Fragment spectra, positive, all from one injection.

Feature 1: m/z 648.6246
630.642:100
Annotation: Composition C42H82NO3+; not identified further. A better scan would help confirm this. Much of the strong signal is not assigned to this ion. RT 3827 s.

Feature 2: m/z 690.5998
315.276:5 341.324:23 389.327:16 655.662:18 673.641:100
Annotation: Composition C43H80NO5+; not identified further. A better scan would help confirm this. Much of the strong signal is not assigned to this ion. RT 3802 s.

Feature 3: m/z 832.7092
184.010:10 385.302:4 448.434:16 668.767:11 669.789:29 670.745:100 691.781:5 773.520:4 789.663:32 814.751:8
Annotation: Best ion formula, uncertain: C48H96NO9+. What was isolated is the M+2 isotope of that ion. RT 3813 s.

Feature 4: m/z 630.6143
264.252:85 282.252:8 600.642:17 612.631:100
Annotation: Best ion formula, uncertain: C42H80NO2+. A better scan would help confirm this. Much of the strong signal is not assigned to this ion. RT 3826 s.

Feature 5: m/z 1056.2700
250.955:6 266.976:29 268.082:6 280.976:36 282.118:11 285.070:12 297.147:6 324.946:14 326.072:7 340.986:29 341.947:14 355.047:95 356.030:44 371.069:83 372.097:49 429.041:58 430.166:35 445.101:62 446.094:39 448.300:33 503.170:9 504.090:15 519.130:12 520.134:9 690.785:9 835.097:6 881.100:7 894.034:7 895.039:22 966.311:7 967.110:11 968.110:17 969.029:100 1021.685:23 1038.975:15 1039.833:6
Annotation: Reads as siloxane background ion. A better scan would help confirm this. RT 3814 s.

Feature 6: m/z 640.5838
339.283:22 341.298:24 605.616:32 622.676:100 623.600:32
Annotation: Composition C39H78NO5+; not identified further. Much of the strong signal is not assigned to this ion. RT 3809 s.

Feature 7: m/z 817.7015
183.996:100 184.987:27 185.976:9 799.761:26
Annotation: Best ion formula, uncertain: C47H96N2O6P+. What was isolated is the M+2 isotope of that ion. RT 3815 s.

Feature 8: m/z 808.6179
361.281:18 420.357:5 448.367:100 764.612:8 765.598:5 790.608:12[C47H85NO6P+ (H2O lost)]
Annotation: Best ion formula, uncertain: C47H87NO7P+. RT 3806 s.

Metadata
Sample origin: Homo sapiens
Instrument: LTQ Orbitrap Velos
Preparation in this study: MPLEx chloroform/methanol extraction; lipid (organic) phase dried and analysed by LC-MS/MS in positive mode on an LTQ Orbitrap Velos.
Treatment: MERS-CoV expressing RFP infection
Material: Calu-3 2B4 cells
Method: lipidomics, positive mode
Time: 12 hours
Study: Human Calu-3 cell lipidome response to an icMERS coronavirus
